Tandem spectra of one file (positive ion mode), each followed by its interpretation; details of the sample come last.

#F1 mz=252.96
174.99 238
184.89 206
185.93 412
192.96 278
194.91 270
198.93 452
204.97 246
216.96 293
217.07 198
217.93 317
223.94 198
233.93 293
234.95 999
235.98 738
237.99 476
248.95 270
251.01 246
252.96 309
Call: Reads as inorganic or metal-containing ion. Elutes at 2.1 min.

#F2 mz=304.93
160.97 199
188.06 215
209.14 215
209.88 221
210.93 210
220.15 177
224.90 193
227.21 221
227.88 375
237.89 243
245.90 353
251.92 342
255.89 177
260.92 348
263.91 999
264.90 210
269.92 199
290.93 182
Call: Reads as inorganic or metal-containing ion. Elutes at 2.3 min.

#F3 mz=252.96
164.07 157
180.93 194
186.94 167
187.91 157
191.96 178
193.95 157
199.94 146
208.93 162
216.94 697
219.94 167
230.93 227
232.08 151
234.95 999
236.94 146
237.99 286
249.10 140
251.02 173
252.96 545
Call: Reads as inorganic or metal-containing ion. Elutes at 2.5 min.

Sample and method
Source: Cyanobacteria
MS platform: microTOF LC
Preparation in this study: Crude extracts and 75% and 100% MeOH fractions after C8 chromatography; analysed by LC-MS on a microTOF LC instrument.
Method: microTOF LC
Material: culture extract
Setting: freshwater
Title: Freshwater Cyanobacteria Crudes and Fractions University of Hawaii at Manoa
Keywords: Freshwater Cyanobacteria
